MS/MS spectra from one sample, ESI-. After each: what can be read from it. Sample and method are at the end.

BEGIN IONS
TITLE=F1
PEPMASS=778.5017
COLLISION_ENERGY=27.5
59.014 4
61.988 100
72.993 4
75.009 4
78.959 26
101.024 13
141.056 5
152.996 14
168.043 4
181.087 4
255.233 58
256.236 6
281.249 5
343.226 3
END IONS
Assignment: Formula: undetermined. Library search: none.

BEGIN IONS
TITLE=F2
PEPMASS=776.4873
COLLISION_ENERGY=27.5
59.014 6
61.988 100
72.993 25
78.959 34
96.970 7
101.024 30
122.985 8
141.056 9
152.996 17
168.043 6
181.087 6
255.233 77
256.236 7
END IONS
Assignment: Formula: undetermined. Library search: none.

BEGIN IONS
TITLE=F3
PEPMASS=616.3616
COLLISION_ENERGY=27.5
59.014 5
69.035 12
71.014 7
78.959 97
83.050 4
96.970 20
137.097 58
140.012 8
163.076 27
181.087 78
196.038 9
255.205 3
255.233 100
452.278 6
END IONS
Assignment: Tentative formulas, best first: C31H55NO9P- (score 0.87, explains 96%). Top candidate: [M-H]- of C31H56NO9P. If C31H55NO9P-: main product ions: 452.278 C21H43NO7P-, 196.038 C5H11NO5P-, 181.087 C10H13O3-, 163.076 C10H11O2-, 140.012 C2H7NO4P-, 137.097 C9H13O-, 96.970 H2O4P-, 78.959 O3P-, 71.014 C3H3O2-, 69.035 C4H5O-, 59.014 C2H3O2-. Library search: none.

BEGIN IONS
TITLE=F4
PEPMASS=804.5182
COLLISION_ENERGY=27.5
59.014 6 C2H3O2-
61.988 34
72.993 6 C2HO3-
78.959 19 O3P-
101.024 4 C4H5O3-
152.996 10
182.022 7 C4H9NO5P-
229.195 9 C17H25-
255.233 100
269.212 4
281.250 3
283.243 25 C21H31-
327.233 22 C22H31O2-
328.714 3
END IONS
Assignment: Ion formula probably C45H75NO9P-. Likely class: Glycerophospholipids.

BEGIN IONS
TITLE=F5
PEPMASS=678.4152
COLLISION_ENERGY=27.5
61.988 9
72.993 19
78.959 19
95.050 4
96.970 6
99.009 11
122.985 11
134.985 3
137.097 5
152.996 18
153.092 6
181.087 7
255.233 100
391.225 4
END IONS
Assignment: Tentative formulas, best first: C37H61NO8P- (score 0.39, explains 97%). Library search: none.

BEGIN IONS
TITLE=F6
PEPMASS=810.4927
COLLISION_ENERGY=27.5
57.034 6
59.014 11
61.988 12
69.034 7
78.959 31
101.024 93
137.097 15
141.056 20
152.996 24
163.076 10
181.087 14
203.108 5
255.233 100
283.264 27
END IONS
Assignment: Formula: undetermined. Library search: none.

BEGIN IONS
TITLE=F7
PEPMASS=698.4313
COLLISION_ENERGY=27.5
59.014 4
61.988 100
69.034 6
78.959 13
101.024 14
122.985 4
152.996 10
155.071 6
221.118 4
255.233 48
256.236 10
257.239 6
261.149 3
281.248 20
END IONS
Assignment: Formula: undetermined. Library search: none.

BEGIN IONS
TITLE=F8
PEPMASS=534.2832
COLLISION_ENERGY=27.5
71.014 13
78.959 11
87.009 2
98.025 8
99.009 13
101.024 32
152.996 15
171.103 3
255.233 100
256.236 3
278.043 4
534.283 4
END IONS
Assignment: Tentative formulas, best first: C25H45NO9P- (score 0.73, explains 94%). Top candidate: [M-H]- of C25H46NO9P. If C25H45NO9P-: fragment formulas: 278.043 C9H13NO7P-, 101.024 C4H5O3-, 99.009 C4H3O3-, 98.025 C4H4NO2-, 78.959 O3P-, 71.014 C3H3O2-. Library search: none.

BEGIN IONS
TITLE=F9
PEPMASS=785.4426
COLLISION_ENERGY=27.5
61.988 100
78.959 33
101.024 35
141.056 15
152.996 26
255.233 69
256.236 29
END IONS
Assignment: Formula: undetermined. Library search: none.

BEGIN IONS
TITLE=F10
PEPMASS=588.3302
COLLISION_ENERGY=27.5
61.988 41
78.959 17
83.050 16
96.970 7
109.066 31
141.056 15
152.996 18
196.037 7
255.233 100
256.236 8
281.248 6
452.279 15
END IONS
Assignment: Tentative formulas, best first: C29H51NO9P- (score 0.84, explains 95%). If C29H51NO9P-: peaks explained: 452.279 C21H43NO7P-, 281.248 C18H33O2-, 196.037 C5H11NO5P-, 141.056 C7H9O3-, 109.066 C7H9O-, 96.970 H2O4P-, 83.050 C5H7O-, 78.959 O3P-. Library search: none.

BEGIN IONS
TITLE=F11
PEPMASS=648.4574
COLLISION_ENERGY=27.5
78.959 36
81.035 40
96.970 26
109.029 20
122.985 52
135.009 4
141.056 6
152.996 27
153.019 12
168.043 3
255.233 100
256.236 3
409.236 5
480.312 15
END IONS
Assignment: Formula: undetermined. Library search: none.

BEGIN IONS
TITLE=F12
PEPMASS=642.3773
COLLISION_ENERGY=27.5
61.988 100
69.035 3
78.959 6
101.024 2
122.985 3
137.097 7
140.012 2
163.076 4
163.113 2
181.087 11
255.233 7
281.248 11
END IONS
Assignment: Tentative formulas, best first: C33H57NO9P- (score 0.86, explains 90%). If C33H57NO9P-: fragments: 281.248 C18H33O2-, 181.087 C10H13O3-, 163.076 C10H11O2-, 137.097 C9H13O-, 78.959 O3P-. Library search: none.

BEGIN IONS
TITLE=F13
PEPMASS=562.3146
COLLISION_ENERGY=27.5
57.034 3
78.959 6 O3P-
83.050 20 C5H7O-
99.009 5 C4H3O3-
101.024 100 C4H5O3-
115.040 6 C5H7O3-
127.040 9 C6H7O3-
140.012 3
152.996 3
196.038 5 C5H11NO5P-
255.233 33
281.249 27 C18H33O2-
452.279 7 C21H43NO7P-
478.294 4
END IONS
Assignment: Tentatively the lipid PE 22:2;O (C27H50NO9P, [M-H]-).

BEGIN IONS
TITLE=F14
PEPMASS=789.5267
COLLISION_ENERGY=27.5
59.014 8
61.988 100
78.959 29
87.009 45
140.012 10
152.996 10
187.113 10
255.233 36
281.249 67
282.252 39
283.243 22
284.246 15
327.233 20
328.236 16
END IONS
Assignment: Composition C45H75NO8P-; not identified further. Likely class: Glycerophospholipids. What was isolated is the M+1 isotope of that ion.

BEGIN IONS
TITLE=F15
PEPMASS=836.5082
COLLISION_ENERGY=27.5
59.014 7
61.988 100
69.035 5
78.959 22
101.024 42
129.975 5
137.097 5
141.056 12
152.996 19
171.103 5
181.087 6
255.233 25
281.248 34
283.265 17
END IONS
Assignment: Formula: undetermined. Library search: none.

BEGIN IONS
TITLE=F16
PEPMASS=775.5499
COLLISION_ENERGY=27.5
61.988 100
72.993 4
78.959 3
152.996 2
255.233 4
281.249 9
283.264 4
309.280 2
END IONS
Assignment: Ion formula probably C42H80O10P-. Some main peaks are unassigned, so the spectrum may be mixed.

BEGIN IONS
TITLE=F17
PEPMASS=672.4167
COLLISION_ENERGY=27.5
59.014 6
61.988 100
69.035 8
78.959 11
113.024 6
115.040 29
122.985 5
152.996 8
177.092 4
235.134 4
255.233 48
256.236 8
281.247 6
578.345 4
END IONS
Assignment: Formula: undetermined. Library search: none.

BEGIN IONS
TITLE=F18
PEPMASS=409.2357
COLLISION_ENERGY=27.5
78.959 24 O3P-
96.970 2
152.996 100
171.006 4
409.236 5 precursor
END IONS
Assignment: Likely the lipid LPA 16:0 (C19H39O7P, [M-H]-).

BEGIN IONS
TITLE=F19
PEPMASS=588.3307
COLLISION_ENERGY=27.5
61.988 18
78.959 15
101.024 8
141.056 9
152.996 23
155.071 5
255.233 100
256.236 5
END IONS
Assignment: Tentative formulas, best first: C29H51NO9P- (score 0.86, explains 93%). If C29H51NO9P-: assigned ions: 155.071 C8H11O3-, 141.056 C7H9O3-, 101.024 C4H5O3-, 78.959 O3P-. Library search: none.

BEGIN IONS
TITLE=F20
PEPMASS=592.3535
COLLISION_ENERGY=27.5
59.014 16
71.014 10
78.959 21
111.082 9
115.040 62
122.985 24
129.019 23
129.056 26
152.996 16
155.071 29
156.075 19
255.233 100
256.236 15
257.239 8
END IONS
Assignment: Formula: undetermined. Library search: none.

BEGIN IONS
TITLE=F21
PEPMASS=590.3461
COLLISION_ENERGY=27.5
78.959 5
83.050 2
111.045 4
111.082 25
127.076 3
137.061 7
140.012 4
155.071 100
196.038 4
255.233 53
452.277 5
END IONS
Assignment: Tentative formulas, best first: C29H53NO9P- (score 0.89, explains 94%). Top candidate: [M-H]- of C29H54NO9P. If C29H53NO9P-: fragments: 452.277 C21H43NO7P-, 196.038 C5H11NO5P-, 155.071 C8H11O3-, 140.012 C2H7NO4P-, 137.061 C8H9O2-, 111.082 C7H11O-, 78.959 O3P-. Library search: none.

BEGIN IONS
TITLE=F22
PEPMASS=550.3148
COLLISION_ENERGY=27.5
59.014 21 C2H3O2-
68.895 2
78.959 4
115.040 100 C5H7O3-
140.012 3
196.038 3
255.233 38
452.279 4
END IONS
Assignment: Tentatively the lipid PE 21:1;O (C26H50NO9P, [M-H]-).

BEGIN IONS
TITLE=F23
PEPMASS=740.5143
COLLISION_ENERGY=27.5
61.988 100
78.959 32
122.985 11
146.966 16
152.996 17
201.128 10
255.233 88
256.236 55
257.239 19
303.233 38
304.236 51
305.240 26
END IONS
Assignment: Ion formula probably C41H73NO8P-. What was isolated is the M+2 isotope of that ion.

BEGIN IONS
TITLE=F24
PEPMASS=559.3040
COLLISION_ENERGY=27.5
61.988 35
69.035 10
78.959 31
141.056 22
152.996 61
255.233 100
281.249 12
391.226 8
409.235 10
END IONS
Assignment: Formula: undetermined. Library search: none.

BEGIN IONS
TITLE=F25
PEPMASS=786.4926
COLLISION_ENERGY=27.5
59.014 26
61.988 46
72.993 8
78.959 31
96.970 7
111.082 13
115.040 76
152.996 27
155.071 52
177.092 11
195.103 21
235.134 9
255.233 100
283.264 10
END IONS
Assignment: Formula: undetermined. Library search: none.

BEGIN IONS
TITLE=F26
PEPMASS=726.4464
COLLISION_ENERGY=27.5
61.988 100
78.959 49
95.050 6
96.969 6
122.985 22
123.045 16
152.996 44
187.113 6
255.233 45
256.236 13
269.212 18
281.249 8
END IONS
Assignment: Tentative formulas, best first: C35H70NO10P2- (score 0.23, explains 94%). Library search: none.

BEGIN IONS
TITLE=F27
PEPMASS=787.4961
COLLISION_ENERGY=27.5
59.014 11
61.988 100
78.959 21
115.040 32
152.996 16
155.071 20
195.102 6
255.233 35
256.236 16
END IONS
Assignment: Formula: undetermined. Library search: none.

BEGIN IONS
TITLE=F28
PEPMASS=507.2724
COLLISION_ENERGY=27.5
59.014 3
72.993 6 C2HO3-
78.959 26 O3P-
96.970 4
111.082 6 C7H11O-
115.040 19 C5H7O3-
152.996 60
155.071 18 C8H11O3-
156.075 10
171.103 10 C9H15O3-
172.106 8
255.233 100
391.225 7 C19H36O6P-
409.236 10 C19H38O7P- (loss of C5H6O2)
END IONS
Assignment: C24H44O9P-; most likely C24H45O9P as [M-H]-. No structure assigned.

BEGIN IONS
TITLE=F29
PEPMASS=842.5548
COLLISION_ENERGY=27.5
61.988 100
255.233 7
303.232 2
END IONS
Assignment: Ion formula probably C45H81NO11P-.
